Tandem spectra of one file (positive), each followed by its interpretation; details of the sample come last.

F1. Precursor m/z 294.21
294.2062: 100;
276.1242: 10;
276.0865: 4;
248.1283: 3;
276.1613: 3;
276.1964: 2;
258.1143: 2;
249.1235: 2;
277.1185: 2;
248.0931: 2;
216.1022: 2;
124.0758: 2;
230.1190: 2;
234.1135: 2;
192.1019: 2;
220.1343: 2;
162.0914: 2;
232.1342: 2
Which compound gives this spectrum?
No annotation. Retention 176 s.

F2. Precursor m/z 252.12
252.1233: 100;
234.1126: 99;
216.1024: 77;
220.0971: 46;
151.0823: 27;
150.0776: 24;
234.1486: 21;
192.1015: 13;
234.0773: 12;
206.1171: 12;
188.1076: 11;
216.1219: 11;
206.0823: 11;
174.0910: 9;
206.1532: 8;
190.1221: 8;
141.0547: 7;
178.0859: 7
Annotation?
Small ions: 150.0776 C6H8N5+, 141.0547 C7H9O3+. Retention 177 s.

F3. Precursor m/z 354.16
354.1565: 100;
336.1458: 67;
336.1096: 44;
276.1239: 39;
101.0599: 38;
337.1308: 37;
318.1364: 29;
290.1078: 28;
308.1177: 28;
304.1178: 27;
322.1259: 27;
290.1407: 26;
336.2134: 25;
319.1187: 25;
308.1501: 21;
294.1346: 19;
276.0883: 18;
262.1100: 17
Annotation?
Small ions: 101.0599 C5H9O2+. Retention 237 s.

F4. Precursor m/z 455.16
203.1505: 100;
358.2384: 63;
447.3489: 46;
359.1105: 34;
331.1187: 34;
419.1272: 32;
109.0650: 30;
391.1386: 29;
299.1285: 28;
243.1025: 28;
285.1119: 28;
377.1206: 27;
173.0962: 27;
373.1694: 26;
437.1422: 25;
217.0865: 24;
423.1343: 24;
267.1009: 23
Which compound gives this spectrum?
Small ions: 109.0650 C7H9O+. Retention 273 s.

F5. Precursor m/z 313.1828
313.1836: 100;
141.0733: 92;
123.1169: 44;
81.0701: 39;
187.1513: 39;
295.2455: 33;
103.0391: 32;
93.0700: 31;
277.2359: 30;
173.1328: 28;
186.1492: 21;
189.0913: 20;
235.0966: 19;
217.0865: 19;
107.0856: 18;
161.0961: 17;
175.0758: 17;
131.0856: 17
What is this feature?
Small ions: 123.1169 C9H15+, 107.0856 C8H11+, 103.0391 C4H7O3+, 93.0700 C7H9+, 81.0701 C6H9+. Retention 296 s.

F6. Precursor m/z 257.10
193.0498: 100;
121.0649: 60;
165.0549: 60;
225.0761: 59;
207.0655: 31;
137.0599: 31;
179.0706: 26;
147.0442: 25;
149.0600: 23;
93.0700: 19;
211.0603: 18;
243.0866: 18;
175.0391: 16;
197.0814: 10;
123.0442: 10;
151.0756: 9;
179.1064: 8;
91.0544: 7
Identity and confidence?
Small ions: 121.0649 C8H9O+, 93.0700 C7H9+, 91.0544 C7H7+. Retention 329 s.

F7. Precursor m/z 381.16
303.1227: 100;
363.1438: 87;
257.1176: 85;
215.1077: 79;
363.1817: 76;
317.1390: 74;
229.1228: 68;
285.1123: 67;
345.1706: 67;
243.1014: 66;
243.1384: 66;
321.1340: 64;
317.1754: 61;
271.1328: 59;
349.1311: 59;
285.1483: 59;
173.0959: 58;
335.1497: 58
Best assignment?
Probably not a sample metabolite as such: calcium adduct ion, CaC15H32NO5Cl+. Estimated probability 0.51. Retention 365 s.

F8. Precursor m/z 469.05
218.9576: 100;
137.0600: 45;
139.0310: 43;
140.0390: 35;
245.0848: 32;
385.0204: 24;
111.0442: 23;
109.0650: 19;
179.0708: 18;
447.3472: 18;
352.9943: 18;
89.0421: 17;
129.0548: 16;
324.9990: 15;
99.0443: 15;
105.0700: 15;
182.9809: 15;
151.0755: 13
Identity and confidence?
Small ions: 129.0548 C6H9O3+, 111.0442 C6H7O2+, 109.0650 C7H9O+, 105.0700 C8H9+, 99.0443 C5H7O2+. Retention 420 s.

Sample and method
Source given for the study: environmental samples
Instrument: Q Exactive
Extract: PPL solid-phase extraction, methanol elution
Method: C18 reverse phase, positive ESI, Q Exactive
Material: seawater dissolved organic matter
Latitude and longitude as deposited: 34.85 N, 121.49 W
Dataset: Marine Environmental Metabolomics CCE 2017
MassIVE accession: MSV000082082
